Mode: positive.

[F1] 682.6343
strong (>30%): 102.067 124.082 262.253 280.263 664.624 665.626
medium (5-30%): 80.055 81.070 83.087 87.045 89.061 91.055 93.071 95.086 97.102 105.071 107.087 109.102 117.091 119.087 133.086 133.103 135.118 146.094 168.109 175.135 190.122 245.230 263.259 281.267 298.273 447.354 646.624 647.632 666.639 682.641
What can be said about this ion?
A weak lead: Cer 42:1;O4, C42H83NO5, [M+H]+. Confidence 0.65. tR 335 s.
Fragment ions: 81.070 C6H9+; 83.087 C6H11+; 87.045 C4H7O2+; 91.055 C7H7+; 95.086 C7H11+; 97.102 C7H13+; 105.071 C8H9+; 107.087 C8H11+; 117.091 C6H13O2+; 175.135 C12H17N+•; 190.122 C12H16NO+; 262.253 C18H32N+; 280.263 C18H34NO+; 298.273 C18H36NO2+; 664.624 C42H82NO4+; 682.641 C42H84NO5+ precursor

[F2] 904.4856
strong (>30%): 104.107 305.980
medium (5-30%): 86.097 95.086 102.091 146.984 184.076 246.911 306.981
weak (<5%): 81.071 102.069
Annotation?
Low-mass fragments fit 104.107 C5H14NO+, 95.086 C7H11+, 86.097 C5H12N+. Possible markers: 104.107 (choline). tR 336 s.

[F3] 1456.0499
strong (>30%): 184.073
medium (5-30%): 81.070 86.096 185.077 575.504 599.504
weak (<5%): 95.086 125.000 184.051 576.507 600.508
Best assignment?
Low-mass fragments fit 86.096 C5H12N+, 81.070 C6H9+. tR 336 s.

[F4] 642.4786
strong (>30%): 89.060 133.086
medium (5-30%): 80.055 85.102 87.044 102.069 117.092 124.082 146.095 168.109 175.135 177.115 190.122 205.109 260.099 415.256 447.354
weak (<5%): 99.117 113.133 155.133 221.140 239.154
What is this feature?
C32H68NO11+; most likely C32H64O11 as [M+NH4]+. No structure assigned. Confidence 0.80. tR 339 s.
Possible structures (probability): CCCCCCCCCCCCOCCOCCOCCOCCOCCOCCOCCOCCOCCC(=O)OC as [M+NH4]+, p=28%; CCCCCCCCCCCCOCCOCCOCCOCCOCCOCCOCCOCCOCCOC(C)=O as [M+NH4]+, p=19%; CCCCCCCCCCOCCOCCOCCOCCOCCOCCOCCOCCOCCOCCOCCN as [M+H]+, p=6%; CCCCCCCCCCCCCC(=O)OCCOCCOCCOCCOCCOCCOCCOCCOCCO as [M+NH4]+, p=4%; not listed, p=43%
Fragment ions: 85.102 C6H13+; 87.044 C4H7O2+; 89.060 C4H9O2+; 99.117 C7H15+; 113.133 C8H17+; 133.086 C6H13O3+; 177.115 C11H15NO+•; 190.122 C12H16NO+; 221.140 C10H21O5+; 260.099 C7H18NO9+; 415.256 C18H39O10+

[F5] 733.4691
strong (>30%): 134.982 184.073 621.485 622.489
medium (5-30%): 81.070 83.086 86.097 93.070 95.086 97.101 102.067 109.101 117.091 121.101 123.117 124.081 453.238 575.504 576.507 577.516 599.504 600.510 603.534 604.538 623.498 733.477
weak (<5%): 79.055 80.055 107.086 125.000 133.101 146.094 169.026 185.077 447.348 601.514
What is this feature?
Low-mass fragments fit 123.117 C9H15+, 121.101 C9H13+, 109.101 C8H13+, 97.101 C7H13+, 95.086 C7H11+, 93.070 C7H9+, 86.097 C5H12N+, 83.086 C6H11+, 81.070 C6H9+. tR 340 s.

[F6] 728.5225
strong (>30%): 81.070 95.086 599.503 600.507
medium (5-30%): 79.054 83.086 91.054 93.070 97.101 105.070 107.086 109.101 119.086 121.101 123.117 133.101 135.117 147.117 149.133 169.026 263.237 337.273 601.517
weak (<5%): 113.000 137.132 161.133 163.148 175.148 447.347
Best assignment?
[M+NH4]+ of C40H71O8P; probably CCCCCC=CCC=CCCCCCCCC(=O)OCC(COP(=O)(O)OC)OC(=O)CCCCCCCC=CCC=CCCCCC or a near isomer. Confidence 0.72. tR 340 s.
Possible structures for C40H71O8P [M+NH4]+ (probability): CCCCCC=CCC=CCCCCCCCC(=O)OCC(COP(=O)(O)OC)OC(=O)CCCCCCCC=CCC=CCCCCC, p=72%; CCC=CCC=CCC=CCCCCCCCCCC(=O)OC(COC(=O)CCCCCCCC=CCCCCCC)COP(=O)(O)OC, p=3%; not listed, p=25%
Fragment ions: 79.054 C6H7+; 81.070 C6H9+; 83.086 C6H11+; 91.054 C7H7+; 93.070 C7H9+; 95.086 C7H11+; 97.101 C7H13+; 105.070 C8H9+; 107.086 C8H11+; 109.101 C8H13+; 113.000 CH6O4P+; 119.086 C9H11+; 121.101 C9H13+; 123.117 C9H15+; 133.101 C10H13+; 135.117 C10H15+; 137.132 C10H17+; 147.117 C11H15+; 149.133 C11H17+; 161.133 C12H17+; 163.148 C12H19+; 169.026 C4H10O5P+; 175.148 C13H19+; 263.237 C18H31O+; 337.273 C21H37O3+; 447.347 C28H47O4+; 599.503 C39H67O4+; 601.517 C39H69O4+

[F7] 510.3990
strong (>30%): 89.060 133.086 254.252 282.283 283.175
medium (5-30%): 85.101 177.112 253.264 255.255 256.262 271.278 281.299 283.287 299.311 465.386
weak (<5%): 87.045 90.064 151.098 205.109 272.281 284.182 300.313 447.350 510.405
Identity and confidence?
Best ion formula, uncertain: C26H56NO8+. Confidence 0.51. tR 340 s.
Fragment ions: 85.101 C6H13+; 89.060 C4H9O2+; 133.086 C6H13O3+; 177.112 C8H17O4+; 256.262 C16H34NO+; 283.175 C12H27O7+; 510.405 C26H56NO8+ precursor

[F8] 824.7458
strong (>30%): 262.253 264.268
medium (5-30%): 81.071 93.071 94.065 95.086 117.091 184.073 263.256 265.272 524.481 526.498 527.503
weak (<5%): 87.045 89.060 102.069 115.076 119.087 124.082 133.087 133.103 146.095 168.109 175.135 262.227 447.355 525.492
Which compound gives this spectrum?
Low-mass fragments fit 95.086 C7H11+, 94.065 C6H8N+, 93.071 C7H9+, 81.071 C6H9+. tR 343 s.

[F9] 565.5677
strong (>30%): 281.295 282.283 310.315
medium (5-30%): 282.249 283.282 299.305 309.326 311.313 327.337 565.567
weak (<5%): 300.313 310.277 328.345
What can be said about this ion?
Composition C36H73N2O2+; not identified further. This scan alone may not settle the call. Much of the strong signal is not assigned to this ion. tR 343 s.

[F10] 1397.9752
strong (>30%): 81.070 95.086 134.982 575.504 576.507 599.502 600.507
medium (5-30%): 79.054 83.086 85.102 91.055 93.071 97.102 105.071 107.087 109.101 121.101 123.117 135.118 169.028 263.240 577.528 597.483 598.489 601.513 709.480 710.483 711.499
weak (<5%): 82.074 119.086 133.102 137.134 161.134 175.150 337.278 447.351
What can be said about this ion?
Low-mass fragments fit 123.117 C9H15+, 121.101 C9H13+, 109.101 C8H13+, 97.102 C7H13+, 95.086 C7H11+, 93.071 C7H9+, 91.055 C7H7+, 85.102 C6H13+, 83.086 C6H11+, 81.070 C6H9+, 79.054 C6H7+. tR 344 s.

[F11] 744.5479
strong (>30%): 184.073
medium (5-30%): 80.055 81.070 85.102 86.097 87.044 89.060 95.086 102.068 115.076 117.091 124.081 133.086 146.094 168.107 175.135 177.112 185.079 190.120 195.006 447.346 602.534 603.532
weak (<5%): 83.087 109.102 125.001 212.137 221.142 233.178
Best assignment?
Low-mass fragments fit 115.076 C6H11O2+, 95.086 C7H11+, 89.060 C4H9O2+, 87.044 C4H7O2+, 86.097 C5H12N+, 85.102 C6H13+, 81.070 C6H9+. Possible markers: 89.060 (polyethylene glycol unit). tR 345 s.

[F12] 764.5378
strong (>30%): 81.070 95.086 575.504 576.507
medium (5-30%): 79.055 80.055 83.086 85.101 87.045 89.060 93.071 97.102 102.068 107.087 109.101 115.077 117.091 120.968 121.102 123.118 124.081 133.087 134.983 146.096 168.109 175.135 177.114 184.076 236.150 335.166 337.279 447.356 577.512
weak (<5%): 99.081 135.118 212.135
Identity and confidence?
Low-mass fragments fit 146.096 C10H12N+, 109.101 C8H13+, 97.102 C7H13+, 95.086 C7H11+, 93.071 C7H9+, 89.060 C4H9O2+, 87.045 C4H7O2+, 85.101 C6H13+, 83.086 C6H11+, 81.070 C6H9+, 79.055 C6H7+. tR 346 s.

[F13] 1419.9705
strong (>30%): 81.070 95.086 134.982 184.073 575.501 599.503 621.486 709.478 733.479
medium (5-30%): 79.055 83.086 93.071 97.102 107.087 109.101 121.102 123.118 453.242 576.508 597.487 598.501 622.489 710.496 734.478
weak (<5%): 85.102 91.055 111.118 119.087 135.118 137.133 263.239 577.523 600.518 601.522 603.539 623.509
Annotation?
Low-mass fragments fit 123.118 C9H15+, 109.101 C8H13+, 97.102 C7H13+, 95.086 C7H11+, 93.071 C7H9+, 83.086 C6H11+, 81.070 C6H9+, 79.055 C6H7+. tR 347 s.

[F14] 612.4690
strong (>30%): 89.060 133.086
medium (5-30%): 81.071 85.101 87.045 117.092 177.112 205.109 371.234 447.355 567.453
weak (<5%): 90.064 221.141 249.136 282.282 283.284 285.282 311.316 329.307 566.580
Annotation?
C31H66NO10+; most likely C31H62O10 as [M+NH4]+. No structure assigned. Confidence 0.81. tR 348 s.
Fragment ions: 81.071 C6H9+; 85.101 C6H13+; 87.045 C4H7O2+; 89.060 C4H9O2+; 117.092 C6H13O2+; 133.086 C6H13O3+; 177.112 C8H17O4+

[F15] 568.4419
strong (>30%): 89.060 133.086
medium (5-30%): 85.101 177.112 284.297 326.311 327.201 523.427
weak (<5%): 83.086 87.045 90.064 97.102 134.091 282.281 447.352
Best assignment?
Best ion formula, uncertain: C29H62NO9+. Confidence 0.68. tR 348 s.
Fragment ions: 85.101 C6H13+; 87.045 C4H7O2+; 89.060 C4H9O2+; 133.086 C6H13O3+; 177.112 C8H17O4+; 327.201 C14H31O8+

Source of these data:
Sample origin: Zea mays
Mass spectrometer: Q-Exactive
Preparation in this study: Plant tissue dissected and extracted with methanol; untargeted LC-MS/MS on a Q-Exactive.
Extract: methanol
Treatment: untreated control
Material: corn plant tissue
Project: Corn-Bacillus Interaction V
Repository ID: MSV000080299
